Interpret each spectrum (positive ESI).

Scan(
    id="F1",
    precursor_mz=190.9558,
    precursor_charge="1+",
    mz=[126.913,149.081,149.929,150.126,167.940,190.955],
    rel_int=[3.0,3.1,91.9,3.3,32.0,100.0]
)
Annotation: Reads as inorganic or metal-containing ion. tR 13.1 min.

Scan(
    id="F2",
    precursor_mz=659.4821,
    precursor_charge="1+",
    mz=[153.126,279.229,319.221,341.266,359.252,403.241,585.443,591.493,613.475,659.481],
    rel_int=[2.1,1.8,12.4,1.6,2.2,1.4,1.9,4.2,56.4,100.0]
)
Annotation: Neutral losses: CH2O2 to 613.475. Tentative formulas, best first: C38H68NaO7+, score 0.15. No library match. tR 13.8 min.

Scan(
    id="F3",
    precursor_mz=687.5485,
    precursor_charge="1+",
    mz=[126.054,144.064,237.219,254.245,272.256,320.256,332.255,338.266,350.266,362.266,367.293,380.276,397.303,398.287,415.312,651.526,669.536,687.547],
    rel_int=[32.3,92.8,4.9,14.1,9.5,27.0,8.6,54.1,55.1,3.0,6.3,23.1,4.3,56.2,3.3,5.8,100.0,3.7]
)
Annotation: Likely formula C38H74N2O8 ([M+H]+, ion C38H75N2O8+). tR 13.1 min.
Structure candidates for C38H74N2O8 [M+H]+, most likely first: 0.06 CC(C)CCCCCCCCCCC(O)CC(=O)NC1C(O)OC(CO)C(O)C1NC(=O)CC(O)CCCCCCCCCCC(C)C (in silico); 0.05 CCCCCCCCCCCCCC(O)CC(=O)NC1C(O)OC(CO)C(O)C1NC(=O)CC(O)CCCCCCCCCCCCC (in silico); 0.89 other
Peak assignments: 126.054: C6H8NO2+; 144.064: C6H10NO3+; 237.219: C16H29O+; 254.245: C16H32NO+; 272.256: C16H34NO2+; 320.256: C20H34NO2+; 332.255: C21H34NO2+; 338.266: C20H36NO3+; 350.266: C21H36NO3+; 367.293: C21H39N2O3+; 397.303: C22H41N2O4+; 398.287: C22H40NO5+; 651.526: C38H71N2O6+ (2 H2O lost); 669.536: C38H73N2O7+ (H2O lost); 687.547: C38H75N2O8+ (precursor)

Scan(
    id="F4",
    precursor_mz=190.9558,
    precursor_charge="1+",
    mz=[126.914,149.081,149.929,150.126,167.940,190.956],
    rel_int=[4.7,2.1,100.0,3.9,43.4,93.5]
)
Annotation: Reads as inorganic or metal-containing ion. tR 12.9 min.

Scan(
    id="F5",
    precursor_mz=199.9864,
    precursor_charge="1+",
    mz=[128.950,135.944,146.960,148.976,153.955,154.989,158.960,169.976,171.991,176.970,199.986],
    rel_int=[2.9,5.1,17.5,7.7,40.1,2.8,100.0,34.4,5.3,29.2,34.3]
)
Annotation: Reads as inorganic or metal-containing ion. tR 14.1 min.

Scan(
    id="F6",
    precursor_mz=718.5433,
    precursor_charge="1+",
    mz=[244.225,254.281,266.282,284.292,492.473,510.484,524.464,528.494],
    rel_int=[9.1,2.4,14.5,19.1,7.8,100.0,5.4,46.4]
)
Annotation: Likely formula C39H75NO10 ([M+H]+, ion C39H76NO10+). Likely class: Sphingolipids. tR 13.9 min.
Structure candidates for C39H75NO10 [M+H]+, most likely first: 0.16 CCCCCCCCCCCCCCCC(O)C(COC1OC(C(=O)OC)C(O)C(O)C1O)NC(=O)C(O)CCCCCCCCCCCC; 0.84 other
Peak assignments: 244.225: C14H30NO2+; 266.282: C18H36N+; 284.292: C18H38NO+; 492.473: C32H62NO2+; 510.484: C32H64NO3+; 524.464: C32H62NO4+ (C7H14O6 lost); 528.494: C32H66NO4+ (C7H10O6 lost)

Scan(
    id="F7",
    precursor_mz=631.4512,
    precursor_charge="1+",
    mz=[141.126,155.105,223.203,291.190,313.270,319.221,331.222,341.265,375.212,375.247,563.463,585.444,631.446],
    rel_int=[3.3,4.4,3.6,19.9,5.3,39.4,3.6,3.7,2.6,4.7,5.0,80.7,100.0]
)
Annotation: Neutral losses: CH2O2 to 585.444. Low-mass fragments fit 155.105 C9H15O2+. Tentative formulas, best first: C36H64NaO7+, score 0.08. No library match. tR 13.7 min.

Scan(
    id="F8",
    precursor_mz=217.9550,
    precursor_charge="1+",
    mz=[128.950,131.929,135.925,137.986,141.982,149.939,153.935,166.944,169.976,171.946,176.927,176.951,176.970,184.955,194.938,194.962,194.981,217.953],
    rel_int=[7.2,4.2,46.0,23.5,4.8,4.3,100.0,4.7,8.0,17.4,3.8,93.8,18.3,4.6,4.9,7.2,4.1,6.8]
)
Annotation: Reads as inorganic or metal-containing ion. tR 14.0 min.

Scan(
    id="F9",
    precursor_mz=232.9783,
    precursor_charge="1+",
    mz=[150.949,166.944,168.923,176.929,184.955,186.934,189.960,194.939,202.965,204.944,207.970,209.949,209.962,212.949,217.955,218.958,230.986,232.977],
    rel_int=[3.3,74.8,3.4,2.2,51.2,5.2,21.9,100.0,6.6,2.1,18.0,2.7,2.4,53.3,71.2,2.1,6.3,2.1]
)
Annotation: Reads as inorganic or metal-containing ion. tR 14.0 min.

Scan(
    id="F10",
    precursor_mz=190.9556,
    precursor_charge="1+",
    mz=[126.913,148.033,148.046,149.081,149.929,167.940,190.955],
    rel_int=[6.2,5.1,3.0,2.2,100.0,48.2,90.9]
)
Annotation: Reads as inorganic or metal-containing ion. tR 13.5 min.

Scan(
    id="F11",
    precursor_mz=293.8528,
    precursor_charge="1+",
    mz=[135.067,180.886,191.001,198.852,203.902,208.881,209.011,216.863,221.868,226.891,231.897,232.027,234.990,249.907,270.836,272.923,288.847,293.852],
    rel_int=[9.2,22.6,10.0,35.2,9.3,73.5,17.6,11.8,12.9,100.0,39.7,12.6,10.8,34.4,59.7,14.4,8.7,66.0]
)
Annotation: Reads as inorganic or metal-containing ion. tR 14.0 min.

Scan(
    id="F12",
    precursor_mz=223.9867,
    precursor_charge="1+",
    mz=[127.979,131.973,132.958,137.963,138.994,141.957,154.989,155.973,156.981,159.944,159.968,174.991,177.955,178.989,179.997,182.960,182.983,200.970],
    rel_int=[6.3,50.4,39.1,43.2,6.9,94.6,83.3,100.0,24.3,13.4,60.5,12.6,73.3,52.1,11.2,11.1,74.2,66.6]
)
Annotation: Reads as inorganic or metal-containing ion. tR 14.1 min.

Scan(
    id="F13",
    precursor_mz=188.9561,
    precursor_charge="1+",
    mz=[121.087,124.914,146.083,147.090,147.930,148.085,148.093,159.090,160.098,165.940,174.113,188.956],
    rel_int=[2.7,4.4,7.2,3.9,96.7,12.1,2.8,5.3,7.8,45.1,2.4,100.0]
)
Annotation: No formula scored well. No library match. tR 13.0 min.

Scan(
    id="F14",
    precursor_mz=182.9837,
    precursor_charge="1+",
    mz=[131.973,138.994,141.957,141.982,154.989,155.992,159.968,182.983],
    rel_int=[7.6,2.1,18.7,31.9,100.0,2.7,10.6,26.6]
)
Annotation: Reads as inorganic or metal-containing ion. This scan alone may not settle the call. tR 14.0 min.

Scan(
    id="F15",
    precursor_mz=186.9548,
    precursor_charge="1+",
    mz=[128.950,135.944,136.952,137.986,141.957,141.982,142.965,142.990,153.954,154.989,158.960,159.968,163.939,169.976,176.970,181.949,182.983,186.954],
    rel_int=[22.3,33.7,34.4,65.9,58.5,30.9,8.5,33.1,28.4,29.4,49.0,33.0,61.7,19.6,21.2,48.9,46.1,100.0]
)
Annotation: Reads as inorganic or metal-containing ion. tR 14.0 min.

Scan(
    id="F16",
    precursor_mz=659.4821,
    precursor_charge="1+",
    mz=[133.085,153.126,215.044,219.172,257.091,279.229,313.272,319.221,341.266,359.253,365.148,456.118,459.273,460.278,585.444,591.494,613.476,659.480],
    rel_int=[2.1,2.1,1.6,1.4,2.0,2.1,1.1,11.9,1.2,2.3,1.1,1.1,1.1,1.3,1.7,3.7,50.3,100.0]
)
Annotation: Neutral losses: CH2O2 to 613.476. Tentative formulas, best first: C38H68NaO7+, score 0.09. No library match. tR 13.6 min.

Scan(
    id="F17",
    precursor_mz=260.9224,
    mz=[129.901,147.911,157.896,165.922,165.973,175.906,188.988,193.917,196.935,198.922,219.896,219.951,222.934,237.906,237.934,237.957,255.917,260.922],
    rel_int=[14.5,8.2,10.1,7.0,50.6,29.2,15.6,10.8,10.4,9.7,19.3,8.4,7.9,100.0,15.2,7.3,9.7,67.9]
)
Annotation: Reads as inorganic or metal-containing ion. tR 14.0 min.

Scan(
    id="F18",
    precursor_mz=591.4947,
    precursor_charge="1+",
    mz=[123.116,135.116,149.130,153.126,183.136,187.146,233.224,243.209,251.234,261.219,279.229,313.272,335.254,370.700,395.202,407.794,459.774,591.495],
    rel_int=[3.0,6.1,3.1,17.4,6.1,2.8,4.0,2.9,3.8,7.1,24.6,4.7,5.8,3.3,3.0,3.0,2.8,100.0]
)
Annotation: Best ion formula, uncertain: C37H67O5+. tR 13.6 min.
Peak assignments: 123.116: C9H15+; 135.116: C10H15+; 149.130: C11H17+; 153.126: C10H17O+; 183.136: C11H19O2+; 187.146: C14H19+; 233.224: C17H29+; 243.209: C18H27+; 251.234: C17H31O+; 261.219: C18H29O+; 279.229: C18H31O2+; 591.495: C37H67O5+ (precursor)

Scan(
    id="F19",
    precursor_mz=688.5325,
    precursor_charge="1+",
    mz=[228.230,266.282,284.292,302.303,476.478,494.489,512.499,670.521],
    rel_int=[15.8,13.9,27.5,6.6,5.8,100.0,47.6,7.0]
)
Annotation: Likely alpha-glucuronyl ceramide, CCCCCCCCCCCCCCCC(O)C(COC1OC(C(=O)O)C(O)C(O)C1O)NC(=O)CCCCCCCCCCCCC or a close isomer (C38H73NO9, [M+H]+). Likely class: Sphingolipids. tR 13.9 min.
Structure candidates for C38H73NO9 [M+H]+, most likely first: 0.75 alpha-glucuronyl ceramide, CCCCCCCCCCCCCCCC(O)C(COC1OC(C(=O)O)C(O)C(O)C1O)NC(=O)CCCCCCCCCCCCC; 0.25 other
Peak assignments: 228.230: C14H30NO+; 266.282: C18H36N+; 284.292: C18H38NO+; 302.303: C18H40NO2+; 476.478: C32H62NO+; 494.489: C32H64NO2+ (C6H10O7 lost); 512.499: C32H66NO3+ (C6H8O6 lost); 670.521: C38H72NO8+ (H2O lost)

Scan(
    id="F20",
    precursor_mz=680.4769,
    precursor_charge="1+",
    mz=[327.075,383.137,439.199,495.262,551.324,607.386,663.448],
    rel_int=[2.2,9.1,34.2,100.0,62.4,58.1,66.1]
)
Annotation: Likely Tris(2,4-di-tert-butylphenyl)phosphate, CC(C)(C)c1ccc(OP(=O)(Oc2ccc(C(C)(C)C)cc2C(C)(C)C)Oc2ccc(C(C)(C)C)cc2C(C)(C)C)c(C(C)(C)C)c1 (C42H63O4P, [M+NH4]+). Likely class: Organic phosphoric acids and derivatives. tR 13.3 min.
Structure candidates for C42H63O4P [M+NH4]+, most likely first: 0.72 Tris(2,4-di-tert-butylphenyl)phosphate, CC(C)(C)c1ccc(OP(=O)(Oc2ccc(C(C)(C)C)cc2C(C)(C)C)Oc2ccc(C(C)(C)C)cc2C(C)(C)C)c(C(C)(C)C)c1; 0.04 tris(3,5-ditert-butylphenyl) phosphate, CC(C)(C)c1cc(OP(=O)(Oc2cc(C(C)(C)C)cc(C(C)(C)C)c2)Oc2cc(C(C)(C)C)cc(C(C)(C)C)c2)cc(C(C)(C)C)c1; 0.24 other
Peak assignments: 383.137: C22H24O4P+; 439.199: C26H32O4P+; 495.262: C30H40O4P+ (C12H27N lost); 551.324: C34H48O4P+ (C8H19N lost); 607.386: C38H56O4P+ (C4H11N lost); 663.448: C42H64O4P+ (NH3 lost)

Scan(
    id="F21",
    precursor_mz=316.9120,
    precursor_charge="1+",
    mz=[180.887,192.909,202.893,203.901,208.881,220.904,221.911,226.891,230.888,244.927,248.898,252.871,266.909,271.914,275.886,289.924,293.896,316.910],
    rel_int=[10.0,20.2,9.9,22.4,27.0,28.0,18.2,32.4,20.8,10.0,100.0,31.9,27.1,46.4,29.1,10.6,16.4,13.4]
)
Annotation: Reads as inorganic or metal-containing ion. tR 14.0 min.

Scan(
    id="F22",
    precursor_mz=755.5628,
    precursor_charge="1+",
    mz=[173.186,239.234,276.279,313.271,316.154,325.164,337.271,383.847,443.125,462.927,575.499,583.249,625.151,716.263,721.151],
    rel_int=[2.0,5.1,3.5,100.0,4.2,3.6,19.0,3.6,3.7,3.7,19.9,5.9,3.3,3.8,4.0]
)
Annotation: Neutral losses: C6H12O6 to 575.499. Tentative formulas, best first: C42H80N2O7P+, score 0.21; C43H79O10+, score 0.09. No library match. tR 13.6 min.

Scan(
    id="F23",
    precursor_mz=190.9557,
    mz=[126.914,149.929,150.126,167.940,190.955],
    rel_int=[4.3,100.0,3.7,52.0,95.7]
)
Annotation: Reads as inorganic or metal-containing ion. tR 13.7 min.

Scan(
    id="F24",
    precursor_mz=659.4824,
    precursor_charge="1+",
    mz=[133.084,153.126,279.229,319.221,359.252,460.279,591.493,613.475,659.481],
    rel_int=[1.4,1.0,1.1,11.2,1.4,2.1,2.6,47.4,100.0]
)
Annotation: Neutral losses: CH2O2 to 613.475. Tentative formulas, best first: C38H68NaO7+, score 0.08. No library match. tR 13.0 min.

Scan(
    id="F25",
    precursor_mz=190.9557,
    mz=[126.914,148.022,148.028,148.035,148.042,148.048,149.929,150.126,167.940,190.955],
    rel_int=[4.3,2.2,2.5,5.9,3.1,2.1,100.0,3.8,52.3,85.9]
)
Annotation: Reads as inorganic or metal-containing ion. tR 13.6 min.

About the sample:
Instrument: Orbitrap Fusion
Study design: Interlaboratory comparison of LC-MS profiling of marine dissolved organic matter and algal extracts. Samples include algal extract alone, a marine DOM matrix, and mixtures of algal extract with the matrix at different proportions.
Preparation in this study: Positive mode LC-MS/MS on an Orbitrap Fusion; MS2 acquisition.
Sample: method: positive mode, MS2, Orbitrap Fusion
Title: DOM Interlab-LCMS 2021 - lab20
